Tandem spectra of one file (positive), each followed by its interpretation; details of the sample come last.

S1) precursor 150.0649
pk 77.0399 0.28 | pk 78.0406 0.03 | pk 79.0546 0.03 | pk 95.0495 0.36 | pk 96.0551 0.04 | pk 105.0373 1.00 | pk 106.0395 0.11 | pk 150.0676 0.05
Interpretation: Ion formula probably C7H8N3O+. A better scan would help confirm this. Retention 3.1 min.

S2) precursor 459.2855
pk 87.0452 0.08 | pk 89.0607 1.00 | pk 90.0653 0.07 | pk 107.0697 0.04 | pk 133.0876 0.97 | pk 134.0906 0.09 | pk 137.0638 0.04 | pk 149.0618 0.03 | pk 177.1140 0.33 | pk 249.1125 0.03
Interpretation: Likely decaethylene glycol, OCCOCCOCCOCCOCCOCCOCCOCCOCCOCCO (C20H42O11, [M+H]+). Estimated probability 0.87. Retention 3.1 min.
Assigned peaks: 87.0452 C4H7O2+; 89.0607 C4H9O2+ (*CCOCCO); 133.0876 C6H13O3+ (*CCOCCOCCO); 177.1140 C8H17O4+ (*CCOCCOCCOCCO)
Ranked candidates for C20H42O11 [M+H]+: decaethylene glycol, OCCOCCOCCOCCOCCOCCOCCOCCOCCOCCO: 0.87; other: 0.13

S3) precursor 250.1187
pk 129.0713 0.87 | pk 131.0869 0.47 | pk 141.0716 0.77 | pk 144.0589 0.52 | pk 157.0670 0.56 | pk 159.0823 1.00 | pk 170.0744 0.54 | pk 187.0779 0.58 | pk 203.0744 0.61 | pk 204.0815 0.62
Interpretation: Ion formula probably C14H17O4+. The selected precursor is its M+1 isotope peak. Estimated probability 0.84. Retention 3.1 min.

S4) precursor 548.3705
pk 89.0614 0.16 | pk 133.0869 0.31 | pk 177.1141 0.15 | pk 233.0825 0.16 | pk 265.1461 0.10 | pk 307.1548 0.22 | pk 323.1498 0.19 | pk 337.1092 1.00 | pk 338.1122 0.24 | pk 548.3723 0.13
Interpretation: Ion formula probably C24H54NO12+. A better scan would help confirm this. Some main peaks are unassigned, so the spectrum may be mixed. Retention 3.2 min.

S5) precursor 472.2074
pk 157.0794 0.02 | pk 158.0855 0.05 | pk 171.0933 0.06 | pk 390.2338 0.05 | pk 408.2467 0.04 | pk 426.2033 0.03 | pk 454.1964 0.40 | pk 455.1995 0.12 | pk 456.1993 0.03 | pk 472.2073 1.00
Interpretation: Precursor loses H2O to 454.1964. Ranked ion formulas (unconfirmed): C25H31FN3O3S+ (89% of fragment height). Retention 3.2 min.

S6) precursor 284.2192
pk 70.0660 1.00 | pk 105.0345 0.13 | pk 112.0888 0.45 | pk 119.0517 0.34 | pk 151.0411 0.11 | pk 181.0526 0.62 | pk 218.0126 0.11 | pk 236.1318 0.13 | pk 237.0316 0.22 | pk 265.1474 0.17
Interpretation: Ion formula probably C16H30NO3+. A better scan would help confirm this. Retention 3.3 min.

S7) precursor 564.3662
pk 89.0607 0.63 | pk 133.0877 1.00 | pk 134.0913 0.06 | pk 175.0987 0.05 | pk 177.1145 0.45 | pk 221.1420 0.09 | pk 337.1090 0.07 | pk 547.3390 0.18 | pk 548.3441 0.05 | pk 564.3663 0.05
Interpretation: Ion formula probably C24H54NO13+. A better scan would help confirm this. Estimated probability 0.87. Retention 3.3 min.
Assigned peaks: 89.0607 C4H9O2+; 133.0877 C6H13O3+; 175.0987 C8H15O4+; 547.3390 C24H51O13+ (NH3 lost); 564.3663 C24H54NO13+ (precursor)

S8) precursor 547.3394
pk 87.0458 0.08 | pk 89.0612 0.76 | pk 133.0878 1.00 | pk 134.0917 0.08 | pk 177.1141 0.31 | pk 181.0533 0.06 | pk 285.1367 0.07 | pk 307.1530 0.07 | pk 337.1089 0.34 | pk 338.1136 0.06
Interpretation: Likely dodecaethylene glycol, OCCOCCOCCOCCOCCOCCOCCOCCOCCOCCOCCOCCO (C24H50O13, [M+H]+). Class: Organooxygen compounds. Estimated probability 0.77. Retention 3.3 min.
Assigned peaks: 87.0458 C4H7O2+; 89.0612 C4H9O2+ (*CCOCCO); 133.0878 C6H13O3+ (*CCOCCOCCO); 177.1141 C8H17O4+ (*CCOCCOCCOCCO); 285.1367 C14H21O6+
Ranked candidates for C24H50O13 [M+H]+: dodecaethylene glycol, OCCOCCOCCOCCOCCOCCOCCOCCOCCOCCOCCOCCO: 0.77; other: 0.23

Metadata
Organism or sample type: Homo sapiens
Instrument: maXis
Study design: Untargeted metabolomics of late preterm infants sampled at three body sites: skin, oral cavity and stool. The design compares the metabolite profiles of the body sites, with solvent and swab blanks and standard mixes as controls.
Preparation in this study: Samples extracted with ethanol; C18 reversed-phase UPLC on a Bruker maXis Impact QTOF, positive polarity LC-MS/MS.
Clinical group: healthy late preterm infant
Material: oral cavity swab
Method: C18 RP-UPLC maXis Impact positive mode
Tags: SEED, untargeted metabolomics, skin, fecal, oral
